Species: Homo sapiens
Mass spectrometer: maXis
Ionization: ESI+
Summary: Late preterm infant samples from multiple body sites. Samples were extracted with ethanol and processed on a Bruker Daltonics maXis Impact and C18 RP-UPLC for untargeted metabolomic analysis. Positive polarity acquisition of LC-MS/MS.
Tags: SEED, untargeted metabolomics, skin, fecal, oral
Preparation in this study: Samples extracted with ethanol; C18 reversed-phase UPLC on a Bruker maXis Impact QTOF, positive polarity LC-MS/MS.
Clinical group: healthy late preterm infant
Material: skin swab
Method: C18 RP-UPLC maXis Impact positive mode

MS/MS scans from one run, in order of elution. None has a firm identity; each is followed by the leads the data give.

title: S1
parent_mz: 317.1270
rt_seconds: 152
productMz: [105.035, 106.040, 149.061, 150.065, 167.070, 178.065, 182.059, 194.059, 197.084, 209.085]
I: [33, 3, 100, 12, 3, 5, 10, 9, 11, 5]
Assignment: Tentatively Diethylene glycol dibenzoate, O=C(OCCOCCOC(=O)c1ccccc1)c1ccccc1 (C18H18O5, [M+H]+). The selected precursor is its M+2 isotope peak. Estimated probability 0.67.

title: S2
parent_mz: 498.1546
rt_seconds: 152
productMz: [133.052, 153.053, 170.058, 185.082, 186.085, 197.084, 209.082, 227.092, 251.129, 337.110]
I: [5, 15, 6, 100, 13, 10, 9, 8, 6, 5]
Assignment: Best ion formula, uncertain: C19H29N3NaO9S+. This ion alone may not settle the call. Estimated probability 0.90.
Annotated peaks: 227.092 = C11H15O5+ | 197.084 = C7H17O4S+ | 185.082 = C9H13O4+ | 153.053 = C6H10NaO3+

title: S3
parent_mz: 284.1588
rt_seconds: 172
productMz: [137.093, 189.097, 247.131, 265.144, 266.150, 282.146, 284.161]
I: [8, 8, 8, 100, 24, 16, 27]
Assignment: Ranked ion formulas (unconfirmed): C13H22N3O4+, score 0.70. If right, neutral C13H21N3O4, [M+H]+.

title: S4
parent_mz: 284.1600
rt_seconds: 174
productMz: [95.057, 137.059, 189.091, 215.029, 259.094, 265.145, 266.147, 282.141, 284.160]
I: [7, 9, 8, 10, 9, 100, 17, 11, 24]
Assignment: Ranked ion formulas (unconfirmed): C13H22N3O4+, score 0.76. If right, neutral C13H21N3O4, [M+H]+. If C13H22N3O4+: fragment formulas: 189.091 C12H13O2+, 137.059 C8H9O2+.

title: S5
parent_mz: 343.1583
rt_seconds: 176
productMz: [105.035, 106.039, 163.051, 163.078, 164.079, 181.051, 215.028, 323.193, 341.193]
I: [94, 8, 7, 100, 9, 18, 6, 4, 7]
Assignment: The ion is C20H23O5+. This scan alone may not settle the call. Estimated probability 0.92.
Annotated peaks: 181.051 = C9H9O4+ (loss of C11H14O) | 105.035 = C7H5O+

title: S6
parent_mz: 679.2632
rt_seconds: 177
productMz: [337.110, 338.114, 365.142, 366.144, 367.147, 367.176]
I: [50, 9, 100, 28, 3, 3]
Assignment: Ranked ion formulas (unconfirmed): C33H43O15+, score 0.29.

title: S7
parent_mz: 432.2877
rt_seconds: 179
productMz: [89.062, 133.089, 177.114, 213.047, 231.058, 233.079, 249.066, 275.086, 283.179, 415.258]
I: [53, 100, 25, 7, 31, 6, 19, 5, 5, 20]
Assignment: Best ion formula, uncertain: C24H38N3O4+. This scan alone may not settle the call. Estimated probability 0.74.
Annotated peaks: 415.258 = C24H35N2O4+ (loss of NH3) | 233.079 = C13H13O4+ (loss of C11H25N3)

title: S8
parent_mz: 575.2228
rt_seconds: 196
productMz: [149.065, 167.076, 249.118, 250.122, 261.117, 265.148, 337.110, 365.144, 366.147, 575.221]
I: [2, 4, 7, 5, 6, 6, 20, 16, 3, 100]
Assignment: Best ion formula, uncertain: C31H36NaO9+. This scan alone may not settle the call.

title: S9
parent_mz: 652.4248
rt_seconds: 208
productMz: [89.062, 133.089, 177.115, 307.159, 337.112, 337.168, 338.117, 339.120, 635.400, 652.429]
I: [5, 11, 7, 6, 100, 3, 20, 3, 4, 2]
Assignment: Ranked ion formulas (unconfirmed): C39H58NO7+, score 0.21.

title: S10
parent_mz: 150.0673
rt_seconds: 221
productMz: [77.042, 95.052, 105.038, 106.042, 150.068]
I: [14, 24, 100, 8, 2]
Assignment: C7H8N3O+; most likely C7H7N3O as [M+H]+. No structure assigned. Much of the strong signal is not assigned to this ion.

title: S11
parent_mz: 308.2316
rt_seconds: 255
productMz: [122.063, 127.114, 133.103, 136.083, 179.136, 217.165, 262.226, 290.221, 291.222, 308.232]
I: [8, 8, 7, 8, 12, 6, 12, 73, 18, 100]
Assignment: Precursor loses H2O to 290.221, CH2O2 to 262.226. Ranked ion formulas (unconfirmed): C17H30N3O2+, score 0.44.

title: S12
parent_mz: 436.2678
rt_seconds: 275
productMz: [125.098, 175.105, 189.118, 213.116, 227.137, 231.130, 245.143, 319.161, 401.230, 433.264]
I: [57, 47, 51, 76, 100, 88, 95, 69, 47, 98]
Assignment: Best ion formula, uncertain: C21H40NO6S+. The selected precursor is its M+2 isotope peak. Estimated probability 0.50.

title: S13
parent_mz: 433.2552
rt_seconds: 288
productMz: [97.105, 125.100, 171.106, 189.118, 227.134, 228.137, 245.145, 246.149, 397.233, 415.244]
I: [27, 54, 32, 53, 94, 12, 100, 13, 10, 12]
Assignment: Precursor loses H2O to 415.244, 2 H2O to 397.233.

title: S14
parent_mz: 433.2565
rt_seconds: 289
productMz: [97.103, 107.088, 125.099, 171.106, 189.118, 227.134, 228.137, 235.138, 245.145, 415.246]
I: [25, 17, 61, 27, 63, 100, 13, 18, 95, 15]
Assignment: Precursor loses H2O to 415.246. Low-mass fragments fit 107.088 C8H11+.

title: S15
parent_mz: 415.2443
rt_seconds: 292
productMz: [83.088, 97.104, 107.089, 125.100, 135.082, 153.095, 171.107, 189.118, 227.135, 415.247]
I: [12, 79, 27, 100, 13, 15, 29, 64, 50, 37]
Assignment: Best ion formula, uncertain: C23H36NaO5+. This ion alone may not settle the call. Much of the strong signal is not assigned to this ion.

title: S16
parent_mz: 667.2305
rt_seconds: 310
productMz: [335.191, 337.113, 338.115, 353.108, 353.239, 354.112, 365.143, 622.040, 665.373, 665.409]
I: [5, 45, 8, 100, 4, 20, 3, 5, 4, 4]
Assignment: Ranked ion formulas (unconfirmed): C25H39N4O17+, score 0.09.

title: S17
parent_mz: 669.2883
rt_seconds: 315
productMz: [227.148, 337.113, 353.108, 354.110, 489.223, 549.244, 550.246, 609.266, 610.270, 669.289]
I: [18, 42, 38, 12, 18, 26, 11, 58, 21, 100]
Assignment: Precursor loses C2H4O2 to 609.266, C6H12O6 to 489.223.

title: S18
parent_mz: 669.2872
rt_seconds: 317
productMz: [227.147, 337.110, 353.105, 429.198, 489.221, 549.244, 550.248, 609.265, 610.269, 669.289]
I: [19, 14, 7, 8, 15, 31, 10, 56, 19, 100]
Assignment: Precursor loses C2H4O2 to 609.265, C6H12O6 to 489.221.

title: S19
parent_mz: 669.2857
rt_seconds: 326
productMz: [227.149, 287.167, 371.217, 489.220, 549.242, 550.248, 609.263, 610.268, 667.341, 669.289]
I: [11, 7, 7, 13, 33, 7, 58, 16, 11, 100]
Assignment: Precursor loses C2H4O2 to 609.263, C6H12O6 to 489.220.

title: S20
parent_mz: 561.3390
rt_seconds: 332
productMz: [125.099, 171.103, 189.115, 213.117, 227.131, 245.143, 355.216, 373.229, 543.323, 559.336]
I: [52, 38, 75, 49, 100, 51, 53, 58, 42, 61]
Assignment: Not annotated.

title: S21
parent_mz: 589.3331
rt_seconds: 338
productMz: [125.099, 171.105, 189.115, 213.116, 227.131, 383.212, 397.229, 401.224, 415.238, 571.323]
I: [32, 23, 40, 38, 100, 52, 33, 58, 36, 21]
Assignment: Precursor loses H2O to 571.323.

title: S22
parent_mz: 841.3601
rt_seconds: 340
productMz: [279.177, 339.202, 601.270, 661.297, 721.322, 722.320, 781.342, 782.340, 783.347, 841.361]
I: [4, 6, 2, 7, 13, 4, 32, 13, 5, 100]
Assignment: Precursor loses C2H4O2 to 781.342, C6H12O6 to 661.297.

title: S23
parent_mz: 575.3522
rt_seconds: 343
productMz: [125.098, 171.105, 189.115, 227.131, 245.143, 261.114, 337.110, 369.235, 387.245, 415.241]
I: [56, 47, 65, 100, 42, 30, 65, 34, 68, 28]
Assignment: Ranked ion formulas (unconfirmed): C28H51N2O10+, score 0.52; C35H47N2O5+, score 0.26. If right, neutral C28H50N2O10, [M+H]+. If C28H51N2O10+: fragment formulas: 387.245 C19H35N2O6+, 337.110 C13H21O10+, 261.114 C15H17O4+, 125.098 C8H13O+.

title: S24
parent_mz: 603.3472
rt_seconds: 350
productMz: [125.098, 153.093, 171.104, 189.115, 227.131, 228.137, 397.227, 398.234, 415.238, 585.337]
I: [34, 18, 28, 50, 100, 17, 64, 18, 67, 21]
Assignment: Best ion formula, uncertain: C30H51O12+.
Annotated peaks: 415.238 = C21H35O8+ (loss of C9H16O4) | 397.227 = C21H33O7+ | 227.131 = C12H19O4+ | 171.104 = C9H15O3+ | 153.093 = C9H13O2+ | 125.098 = C8H13O+

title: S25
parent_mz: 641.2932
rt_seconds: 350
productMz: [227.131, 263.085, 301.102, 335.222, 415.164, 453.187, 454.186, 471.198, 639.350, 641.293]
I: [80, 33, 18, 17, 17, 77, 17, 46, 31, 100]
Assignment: Best ion formula, uncertain: C30H50KO12+. This ion alone may not settle the call. Estimated probability 0.88.
Annotated peaks: 641.293 = precursor | 471.198 = C21H36KO9+ (loss of C9H14O3) | 453.187 = C21H34KO8+ (loss of C9H16O4) | 415.164 = C19H27O10+ | 335.222 = C20H31O4+

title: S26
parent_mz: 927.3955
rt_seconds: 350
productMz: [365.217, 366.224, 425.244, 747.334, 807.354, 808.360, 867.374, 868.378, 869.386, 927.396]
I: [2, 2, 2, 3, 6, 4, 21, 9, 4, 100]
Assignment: Precursor loses C2H4O2 to 867.374, C6H12O6 to 747.334.

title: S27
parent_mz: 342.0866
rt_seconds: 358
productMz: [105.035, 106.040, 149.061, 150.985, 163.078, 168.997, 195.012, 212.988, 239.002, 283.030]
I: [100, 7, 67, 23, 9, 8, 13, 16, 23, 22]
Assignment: Ranked ion formulas (unconfirmed): C11H21ClN3O5S+, score 0.27.

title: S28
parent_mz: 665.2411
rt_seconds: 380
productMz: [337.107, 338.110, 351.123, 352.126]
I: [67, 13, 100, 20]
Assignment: Ranked ion formulas (unconfirmed): C39H37O10+, score 0.13.

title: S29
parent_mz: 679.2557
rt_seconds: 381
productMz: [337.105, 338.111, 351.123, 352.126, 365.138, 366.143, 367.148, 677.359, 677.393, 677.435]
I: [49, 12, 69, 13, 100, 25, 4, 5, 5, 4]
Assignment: C38H40NaO10+; most likely C19H20O5 as [2M+Na]+. No structure assigned. This ion alone may not settle the call. Estimated probability 0.82.

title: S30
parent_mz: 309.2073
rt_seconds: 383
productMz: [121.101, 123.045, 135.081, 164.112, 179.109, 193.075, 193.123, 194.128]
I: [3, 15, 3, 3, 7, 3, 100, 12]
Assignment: C18H29O4+; most likely C18H28O4 as [M+H]+. No structure assigned. Estimated probability 0.82.
Annotated peaks: 193.123 = C12H17O2+ (loss of C6H12O2) | 179.109 = C11H15O2+ (loss of C7H14O2) | 123.045 = C7H7O2+ (loss of C11H22O2)
